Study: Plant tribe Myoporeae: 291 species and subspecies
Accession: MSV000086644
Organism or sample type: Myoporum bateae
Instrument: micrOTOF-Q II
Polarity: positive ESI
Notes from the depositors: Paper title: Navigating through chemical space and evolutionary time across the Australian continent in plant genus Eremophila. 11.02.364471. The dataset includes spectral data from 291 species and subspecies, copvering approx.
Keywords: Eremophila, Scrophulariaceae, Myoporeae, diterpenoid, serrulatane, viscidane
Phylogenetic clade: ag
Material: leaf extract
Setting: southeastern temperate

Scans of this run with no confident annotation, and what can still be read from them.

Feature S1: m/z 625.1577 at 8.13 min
177.0568 (452, C10H9O3+), 178.0536 (57), 287.0545 (999, C15H11O6+), 288.0609 (191), 327.2057 (44), 339.1244 (93, C20H19O5+)
-> [M+H]+ of C31H28O14; a weak lead is COc1cc(C=CC(=O)OCC2OC(Oc3cc(O)c4c(=O)cc(-c5ccc(O)c(O)c5)oc4c3)C(O)C(O)C2O)ccc1O or something close to it. (p = 0.52).
Chance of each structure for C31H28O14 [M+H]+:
- COc1cc(C=CC(=O)OCC2OC(Oc3cc(O)c4c(=O)cc(-c5ccc(O)c(O)c5)oc4c3)C(O)C(O)C2O)ccc1O: 11%
- none of these: 89%

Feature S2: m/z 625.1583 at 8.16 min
177.0544 (478, C10H9O3+), 178.0599 (45), 287.0559 (999, C15H11O6+), 288.0552 (195), 339.1028 (44, C23H15O3+), 625.1670 (49)
-> [M+H]+ of C31H28O14; a weak lead is COc1cc(C=CC(=O)OCC2OC(Oc3cc(O)c4c(=O)cc(-c5ccc(O)c(O)c5)oc4c3)C(O)C(O)C2O)ccc1O or something close to it. (p = 0.52).
Chance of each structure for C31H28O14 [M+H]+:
- COc1cc(C=CC(=O)OCC2OC(Oc3cc(O)c4c(=O)cc(-c5ccc(O)c(O)c5)oc4c3)C(O)C(O)C2O)ccc1O: 11%
- none of these: 89%

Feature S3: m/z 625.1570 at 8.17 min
177.0556 (414, C10H9O3+), 178.0582 (55), 287.0576 (999, C15H11O6+), 288.0602 (200), 321.0980 (44, C16H17O7+)
-> [M+H]+ of C31H28O14; a weak lead is COc1cc(C=CC(=O)OCC2OC(Oc3cc(O)c4c(=O)cc(-c5ccc(O)c(O)c5)oc4c3)C(O)C(O)C2O)ccc1O or something close to it. Class: Flavonoids. (p = 0.52).
Chance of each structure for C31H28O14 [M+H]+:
- COc1cc(C=CC(=O)OCC2OC(Oc3cc(O)c4c(=O)cc(-c5ccc(O)c(O)c5)oc4c3)C(O)C(O)C2O)ccc1O: 11%
- none of these: 89%

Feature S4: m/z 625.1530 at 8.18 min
177.0576 (380), 178.0574 (52), 287.0560 (999, C15H11O6+), 288.0623 (120), 339.1014 (74, C23H15O3+)
-> [M+H]+ of C31H28O14; a weak lead is COc1cc(C=CC(=O)OCC2OC(Oc3cc(O)c4c(=O)cc(-c5ccc(O)c(O)c5)oc4c3)C(O)C(O)C2O)ccc1O or something close to it. (p = 0.51).
Chance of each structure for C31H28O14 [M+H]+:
- Buddlenoid b, COc1cc(C=CC(=O)OCC2OC(Oc3cc(O)c4c(=O)c(O)c(-c5ccc(O)cc5)oc4c3)C(O)C(O)C2O)ccc1O: 10%
- COc1cc(C=CC(=O)OCC2OC(Oc3cc(O)c4c(=O)cc(-c5ccc(O)c(O)c5)oc4c3)C(O)C(O)C2O)ccc1O: 4%
- none of these: 86%

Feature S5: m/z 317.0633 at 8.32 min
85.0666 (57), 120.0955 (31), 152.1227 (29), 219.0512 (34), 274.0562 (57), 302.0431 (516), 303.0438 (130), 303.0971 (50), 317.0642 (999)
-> Best ion formula, uncertain: C16H13O7+. (p = 0.72)

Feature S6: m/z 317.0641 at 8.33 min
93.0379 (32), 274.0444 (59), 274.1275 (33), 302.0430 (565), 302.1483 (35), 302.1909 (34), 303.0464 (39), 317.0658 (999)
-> Best ion formula, uncertain: C16H13O7+. A better scan would help confirm this. (p = 0.70)

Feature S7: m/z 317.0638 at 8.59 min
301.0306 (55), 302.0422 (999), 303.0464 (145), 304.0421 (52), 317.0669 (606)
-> The ion is C16H13O7+. A better scan would help confirm this. (p = 0.98)

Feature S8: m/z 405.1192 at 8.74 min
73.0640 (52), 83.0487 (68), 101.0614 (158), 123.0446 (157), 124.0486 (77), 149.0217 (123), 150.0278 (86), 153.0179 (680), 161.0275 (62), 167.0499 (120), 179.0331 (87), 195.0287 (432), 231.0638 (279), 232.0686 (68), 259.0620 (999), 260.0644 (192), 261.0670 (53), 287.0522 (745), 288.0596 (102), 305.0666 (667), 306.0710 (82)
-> Formula candidates: C18H21N4O5S+ (100% of fragment height). Losses from the precursor: C6H10O4 to 259.0620.

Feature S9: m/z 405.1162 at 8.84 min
73.0633 (88, C4H9O+), 95.0650 (41), 101.0617 (174, C5H9O2+), 123.0431 (231, C7H7O2+), 149.0251 (286, C8H5O3+), 153.0188 (777, C7H5O4+), 154.0239 (94), 167.0294 (69), 179.0344 (77, C9H7O4+), 180.0504 (42), 195.0275 (226, C9H7O5+), 231.0621 (211), 232.0685 (44), 257.0414 (43), 259.0599 (999, C14H11O5+), 260.0612 (233), 286.9255 (44), 287.0584 (670, C15H11O6+), 287.1476 (49), 288.0569 (51), 305.0663 (452, C15H13O7+), 306.0653 (84)
-> [M+H]+ of C20H20O9; a weak lead is 5,3'-Dihydroxy-3,6,7,4',5'-pentamethoxyflavone, COc1cc(-c2oc3cc(OC)c(OC)c(O)c3c(=O)c2OC)cc(O)c1OC or something close to it. A better scan would help confirm this. (p = 0.52)

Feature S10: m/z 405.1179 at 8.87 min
73.0686 (62), 101.0595 (160, C5H9O2+), 123.0451 (150, C7H7O2+), 149.0256 (153), 153.0199 (628, C7H5O4+), 154.0210 (51), 179.0323 (42, C9H7O4+), 195.0299 (140, C9H7O5+), 196.0314 (44), 231.0661 (231, C13H11O4+), 259.0608 (999, C14H11O5+), 260.0653 (167), 287.0551 (450, C15H11O6+), 288.0620 (44), 305.0682 (372, C15H13O7+), 306.0704 (51)
-> Likely formula C20H20O9 ([M+H]+, ion C20H21O9+). A better scan would help confirm this. (p = 0.83)

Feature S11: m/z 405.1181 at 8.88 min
73.0633 (52, C4H9O+), 101.0617 (172, C5H9O2+), 123.0449 (101, C7H7O2+), 149.0233 (195, C8H5O3+), 153.0180 (553, C7H5O4+), 154.0235 (46), 167.0334 (44, C8H7O4+), 179.0331 (58, C9H7O4+), 195.0293 (216, C9H7O5+), 231.0659 (196, C13H11O4+), 259.0607 (999, C14H11O5+), 260.0627 (97), 287.0553 (372, C15H11O6+), 288.0613 (99), 305.0662 (306, C15H13O7+), 306.0765 (77)
-> Likely formula C20H20O9 ([M+H]+, ion C20H21O9+). A better scan would help confirm this. (p = 0.77)

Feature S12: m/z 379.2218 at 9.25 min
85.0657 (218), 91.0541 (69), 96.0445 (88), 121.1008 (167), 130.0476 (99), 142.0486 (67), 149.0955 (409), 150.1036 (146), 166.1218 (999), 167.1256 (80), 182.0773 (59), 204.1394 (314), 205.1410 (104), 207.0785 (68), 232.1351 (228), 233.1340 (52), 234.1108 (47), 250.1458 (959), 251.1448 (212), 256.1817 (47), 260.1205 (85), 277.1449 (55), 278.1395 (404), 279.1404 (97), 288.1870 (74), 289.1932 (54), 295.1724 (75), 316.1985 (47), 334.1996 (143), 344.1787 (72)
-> Formula candidates: C20H31N2O5+ (87% of fragment height).

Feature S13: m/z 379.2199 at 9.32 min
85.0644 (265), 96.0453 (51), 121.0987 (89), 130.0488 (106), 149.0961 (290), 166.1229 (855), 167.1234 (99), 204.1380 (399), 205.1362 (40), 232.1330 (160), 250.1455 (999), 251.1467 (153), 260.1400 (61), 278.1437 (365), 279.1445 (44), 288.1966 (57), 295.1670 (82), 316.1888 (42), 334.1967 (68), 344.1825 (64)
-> Formula candidates: C20H31N2O5+ (88% of fragment height).

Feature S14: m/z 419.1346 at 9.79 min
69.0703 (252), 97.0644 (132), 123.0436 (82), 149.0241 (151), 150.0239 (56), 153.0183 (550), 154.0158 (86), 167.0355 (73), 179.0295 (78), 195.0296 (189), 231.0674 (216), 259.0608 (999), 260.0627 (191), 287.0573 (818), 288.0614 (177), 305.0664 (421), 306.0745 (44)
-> Formula candidates: C19H23N4O5S+ (98% of fragment height). By mass alone: 69.0703 C5H9+.

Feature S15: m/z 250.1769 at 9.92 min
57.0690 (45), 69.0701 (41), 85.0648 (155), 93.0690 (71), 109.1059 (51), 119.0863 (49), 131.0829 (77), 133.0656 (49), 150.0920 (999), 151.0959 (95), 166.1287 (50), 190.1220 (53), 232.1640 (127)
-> Formula candidates: C15H24NO2+ (68% of fragment height). Top candidate: [M+H]+ of C15H23NO2. Assuming C15H24NO2+: fragment formulas: 190.1220 C12H16NO+, 150.0920 C9H12NO+, 133.0656 C9H9O+, 119.0863 C9H11+, 93.0690 C7H9+, 85.0648 C5H9O+, 69.0701 C5H9+, 57.0690 C4H9+.

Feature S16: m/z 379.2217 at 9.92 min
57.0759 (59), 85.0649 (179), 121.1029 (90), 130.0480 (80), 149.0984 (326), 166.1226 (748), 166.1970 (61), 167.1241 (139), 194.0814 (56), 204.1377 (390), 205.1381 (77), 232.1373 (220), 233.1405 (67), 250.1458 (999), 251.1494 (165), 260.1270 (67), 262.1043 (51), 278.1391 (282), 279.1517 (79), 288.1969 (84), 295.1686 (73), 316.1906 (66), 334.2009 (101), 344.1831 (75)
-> Losses from the precursor: CH3NO to 334.2009. By mass alone: 121.1029 C9H13+.
